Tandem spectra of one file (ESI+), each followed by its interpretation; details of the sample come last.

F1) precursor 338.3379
97.0998 999 C7H13+
95.0844 759 C7H11+
100.0745 680 C5H10NO+
114.0906 590 C6H12NO+
135.1165 571 C10H15+
111.0796 486 C7H11O+
111.1158 396 C8H15+
121.1008 389 C9H13+
107.0851 378 C8H11+
109.1005 358 C8H13+
338.3409 349 C22H44NO+ precursor
97.0635 342 C6H9O+
321.3135 239 C22H41O+ (loss of NH3)
139.1107 234 C9H15O+ (loss of C13H29N)
149.1328 230 C11H17+ (loss of C11H27NO)
142.1211 228 C8H16NO+ (loss of C14H28)
163.1478 203 C12H19+ (loss of C10H25NO)
125.0953 199 C8H13O+
Result: A weak lead: FA 22:1 amide, C22H43NO, [M+H]+. Retention time: 872 s.

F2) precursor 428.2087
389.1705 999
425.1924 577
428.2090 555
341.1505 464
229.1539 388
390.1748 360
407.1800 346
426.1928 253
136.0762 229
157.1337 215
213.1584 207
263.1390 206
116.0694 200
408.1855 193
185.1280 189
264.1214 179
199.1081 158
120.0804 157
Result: By mass alone: 116.0694 C5H10NO2+. Retention time: 246 s.

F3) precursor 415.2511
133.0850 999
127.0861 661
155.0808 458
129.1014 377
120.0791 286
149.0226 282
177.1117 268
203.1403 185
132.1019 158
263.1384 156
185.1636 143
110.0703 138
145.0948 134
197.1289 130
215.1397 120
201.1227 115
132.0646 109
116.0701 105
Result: By mass alone: 145.0948 C6H13N2O2+, 116.0701 C5H10NO2+. Retention time: 265 s.

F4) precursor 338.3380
97.1001 999 C7H13+
97.0635 643 C6H9O+
95.0847 569 C7H11+
121.1001 544 C9H13+
338.3407 536 C22H44NO+ precursor
111.0797 528 C7H11O+
109.0996 523 C8H13+
135.1168 499 C10H15+
100.0747 463 C5H10NO+
111.1148 453 C8H15+
125.0966 388 C8H13O+
114.0903 360 C6H12NO+
149.1322 347 C11H17+ (loss of C11H27NO)
107.0845 345 C8H11+
123.1158 335 C9H15+
321.3151 253 C22H41O+ (loss of NH3)
303.3040 233 C22H39+ (loss of H2O + NH3)
128.1069 223 C7H14NO+
Result: A weak lead: FA 22:1 amide, C22H43NO, [M+H]+. Retention time: 871 s.

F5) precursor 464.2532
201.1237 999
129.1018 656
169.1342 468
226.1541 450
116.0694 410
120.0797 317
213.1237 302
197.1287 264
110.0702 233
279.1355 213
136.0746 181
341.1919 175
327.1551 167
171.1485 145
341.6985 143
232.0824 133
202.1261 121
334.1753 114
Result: By mass alone: 116.0694 C5H10NO2+. Retention time: 283 s.

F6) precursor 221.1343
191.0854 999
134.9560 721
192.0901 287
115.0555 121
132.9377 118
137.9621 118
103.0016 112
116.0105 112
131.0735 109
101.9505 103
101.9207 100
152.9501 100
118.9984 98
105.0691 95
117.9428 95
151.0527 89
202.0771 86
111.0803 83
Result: No annotation. Retention time: 556 s.

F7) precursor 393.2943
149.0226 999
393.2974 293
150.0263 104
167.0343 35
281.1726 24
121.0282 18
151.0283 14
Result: C22H42NaO4+; most likely C22H42O4 as [M+Na]+. No structure assigned. Retention time: 864 s.

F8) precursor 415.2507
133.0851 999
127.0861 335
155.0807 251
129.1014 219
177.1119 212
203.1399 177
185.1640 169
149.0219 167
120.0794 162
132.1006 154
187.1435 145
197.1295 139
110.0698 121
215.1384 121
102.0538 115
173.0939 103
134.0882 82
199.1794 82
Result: By mass alone: 102.0538 C4H8NO2+. Retention time: 266 s.

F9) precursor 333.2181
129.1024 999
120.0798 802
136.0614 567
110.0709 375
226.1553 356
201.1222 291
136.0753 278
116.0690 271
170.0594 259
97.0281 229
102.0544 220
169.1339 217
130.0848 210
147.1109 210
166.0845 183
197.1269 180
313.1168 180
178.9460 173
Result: By mass alone: 116.0690 C5H10NO2+, 102.0544 C4H8NO2+. Formula candidates: C16H33N2O3S+ 0.14. Retention time: 247 s.

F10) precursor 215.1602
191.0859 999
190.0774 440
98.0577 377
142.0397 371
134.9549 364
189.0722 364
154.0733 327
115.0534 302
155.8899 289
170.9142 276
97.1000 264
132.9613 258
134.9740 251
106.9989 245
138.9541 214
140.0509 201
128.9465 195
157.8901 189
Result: Unknown. Retention time: 569 s.

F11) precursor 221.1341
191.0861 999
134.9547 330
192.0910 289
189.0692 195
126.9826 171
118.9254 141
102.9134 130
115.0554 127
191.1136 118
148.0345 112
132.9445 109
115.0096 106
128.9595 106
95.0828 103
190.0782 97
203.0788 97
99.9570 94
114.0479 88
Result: No annotation. Retention time: 525 s.

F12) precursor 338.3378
97.0996 999 C7H13+
95.0843 445 C7H11+
114.0905 433 C6H12NO+
97.0637 389 C6H9O+
109.0997 362 C8H13+
111.0801 350 C7H11O+
121.1000 337 C9H13+
111.1154 297 C8H15+
135.1160 276 C10H15+
100.0740 270 C5H10NO+
128.1069 239 C7H14NO+
149.1339 235
107.0832 219 C8H11+
139.1104 218 C9H15O+ (loss of C13H29N)
321.3156 185 C22H41O+ (loss of NH3)
98.1041 178
125.0954 164 C8H13O+
123.1153 156 C9H15+
Result: A weak lead: FA 22:1 amide, C22H43NO, [M+H]+. Retention time: 871 s.

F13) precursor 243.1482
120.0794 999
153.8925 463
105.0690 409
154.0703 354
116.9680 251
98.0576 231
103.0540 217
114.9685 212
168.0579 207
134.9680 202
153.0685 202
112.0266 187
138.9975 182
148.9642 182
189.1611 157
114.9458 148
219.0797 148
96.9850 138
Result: Ion formula C15H19N2O+; adduct and structure open. This scan alone may not settle the call. Much of the strong signal is not assigned to this ion. Retention time: 558 s.

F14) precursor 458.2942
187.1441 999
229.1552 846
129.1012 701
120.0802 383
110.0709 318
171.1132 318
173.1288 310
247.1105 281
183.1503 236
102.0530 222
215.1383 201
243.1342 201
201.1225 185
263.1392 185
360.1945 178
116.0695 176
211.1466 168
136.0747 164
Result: By mass alone: 116.0695 C5H10NO2+, 102.0530 C4H8NO2+. Retention time: 267 s.

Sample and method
Organism or sample type: Photorhabdus or Xenorhabdus
Mass spectrometer: impact
Preparation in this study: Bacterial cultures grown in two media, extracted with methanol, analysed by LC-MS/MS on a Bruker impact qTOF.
Material: bacterial culture extract
Method: Bruker impact qTOF LC-MS/MS
Extract: methanol
Study: PhotoXeno Thai screen
